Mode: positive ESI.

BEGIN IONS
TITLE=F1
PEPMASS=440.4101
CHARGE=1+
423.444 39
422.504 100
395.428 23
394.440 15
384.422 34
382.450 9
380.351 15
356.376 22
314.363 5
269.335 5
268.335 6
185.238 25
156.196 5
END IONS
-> Best ion formula, uncertain: C27H54NO3+. This scan alone may not settle the call. Elutes at 26.2 min.

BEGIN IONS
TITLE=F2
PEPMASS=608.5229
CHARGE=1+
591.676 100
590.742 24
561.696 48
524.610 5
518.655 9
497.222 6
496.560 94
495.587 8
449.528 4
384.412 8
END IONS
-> Reads as inorganic or metal-containing ion. This scan alone may not settle the call. Estimated probability 0.59. Elutes at 26.0 min.

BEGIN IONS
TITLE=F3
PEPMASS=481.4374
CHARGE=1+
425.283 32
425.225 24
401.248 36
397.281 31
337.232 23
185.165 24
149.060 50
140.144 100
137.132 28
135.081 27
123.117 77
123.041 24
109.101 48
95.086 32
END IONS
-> Fragments with one fitting formula: 140.144 C9H18N+, 123.117 C9H15+, 109.101 C8H13+, 95.086 C7H11+. Elutes at 26.1 min.

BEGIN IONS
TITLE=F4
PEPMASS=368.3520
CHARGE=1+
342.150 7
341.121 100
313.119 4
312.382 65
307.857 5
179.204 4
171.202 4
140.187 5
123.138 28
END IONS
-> Best ion formula, uncertain: C23H46NO2+. This scan alone may not settle the call. Much of the strong signal is not assigned to this ion. Elutes at 26.4 min.

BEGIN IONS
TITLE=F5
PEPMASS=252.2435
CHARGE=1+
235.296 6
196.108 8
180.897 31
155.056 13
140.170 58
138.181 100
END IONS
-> Ion formula C15H30N3+; adduct and structure open. This scan alone may not settle the call. Much of the strong signal is not assigned to this ion. Elutes at 26.4 min.

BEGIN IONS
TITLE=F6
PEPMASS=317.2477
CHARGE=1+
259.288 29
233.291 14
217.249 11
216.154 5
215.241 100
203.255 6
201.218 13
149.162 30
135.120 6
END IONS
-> Ion formula C21H33O2+; adduct and structure open. This scan alone may not settle the call. Much of the strong signal is not assigned to this ion. Elutes at 26.4 min.

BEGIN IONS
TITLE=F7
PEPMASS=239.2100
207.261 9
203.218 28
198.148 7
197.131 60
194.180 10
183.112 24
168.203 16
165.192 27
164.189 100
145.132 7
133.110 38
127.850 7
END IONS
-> Best ion formula, uncertain: C14H27N2O+. This scan alone may not settle the call. Much of the strong signal is not assigned to this ion. Elutes at 26.3 min.

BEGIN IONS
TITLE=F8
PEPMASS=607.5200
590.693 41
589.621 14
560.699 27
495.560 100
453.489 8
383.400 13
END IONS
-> Reads as inorganic or metal-containing ion. Estimated probability 0.80. Elutes at 26.3 min.

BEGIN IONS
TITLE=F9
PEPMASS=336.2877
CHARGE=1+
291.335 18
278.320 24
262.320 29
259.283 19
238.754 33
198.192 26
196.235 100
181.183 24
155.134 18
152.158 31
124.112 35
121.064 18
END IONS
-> Best ion formula, uncertain: C21H38NO2+. This scan alone may not settle the call. Much of the strong signal is not assigned to this ion. Elutes at 26.1 min.

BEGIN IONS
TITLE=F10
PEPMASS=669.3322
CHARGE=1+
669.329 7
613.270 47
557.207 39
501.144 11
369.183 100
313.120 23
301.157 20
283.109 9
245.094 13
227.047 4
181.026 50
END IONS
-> Mass differences fit C4H8 to 613.270. Formula candidates: C41H46N2NaO5+ (100% of fragment height). Elutes at 26.0 min.

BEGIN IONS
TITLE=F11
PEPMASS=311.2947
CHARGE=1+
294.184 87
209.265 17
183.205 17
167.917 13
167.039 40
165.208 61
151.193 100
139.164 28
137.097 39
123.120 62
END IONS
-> Ion formula C20H39O2+; adduct and structure open. This scan alone may not settle the call. Much of the strong signal is not assigned to this ion. Elutes at 26.4 min.

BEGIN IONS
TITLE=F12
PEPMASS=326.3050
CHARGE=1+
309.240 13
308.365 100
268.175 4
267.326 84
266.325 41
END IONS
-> Ion formula C20H40NO2+; adduct and structure open. Much of the strong signal is not assigned to this ion. Elutes at 26.3 min.

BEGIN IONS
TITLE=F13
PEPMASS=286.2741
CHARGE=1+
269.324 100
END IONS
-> Ion formula C17H36NO2+; adduct and structure open. Much of the strong signal is not assigned to this ion. Elutes at 26.4 min.

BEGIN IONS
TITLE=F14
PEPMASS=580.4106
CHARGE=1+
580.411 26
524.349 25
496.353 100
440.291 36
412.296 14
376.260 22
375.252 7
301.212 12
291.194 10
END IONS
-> Best ion formula, uncertain: C35H54N3O4+. Estimated probability 0.61. Elutes at 26.2 min.
Annotated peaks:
- 580.411 C35H54N3O4+ (precursor)
- 524.349 C31H46N3O4+
- 496.353 C30H46N3O3+
- 440.291 C26H38N3O3+
- 412.296 C25H38N3O2+
- 376.260 C21H34N3O3+
- 375.252 C23H35O4+
- 301.212 C15H29N2O4+

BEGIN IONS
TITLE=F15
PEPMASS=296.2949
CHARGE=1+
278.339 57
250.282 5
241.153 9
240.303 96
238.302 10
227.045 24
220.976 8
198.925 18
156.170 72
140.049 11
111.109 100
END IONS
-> Ion formula C19H38NO+; adduct and structure open. This scan alone may not settle the call. Much of the strong signal is not assigned to this ion. Elutes at 26.2 min.

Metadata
Source: Homo sapiens
Mass spectrometer: LTQ Orbitrap Velos
Preparation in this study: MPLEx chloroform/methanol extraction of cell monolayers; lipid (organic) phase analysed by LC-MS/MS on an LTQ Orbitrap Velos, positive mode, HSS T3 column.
Time: 48 h
Material: primary human airway epithelial cells
Treatment: icMERS-CoV infection
Method: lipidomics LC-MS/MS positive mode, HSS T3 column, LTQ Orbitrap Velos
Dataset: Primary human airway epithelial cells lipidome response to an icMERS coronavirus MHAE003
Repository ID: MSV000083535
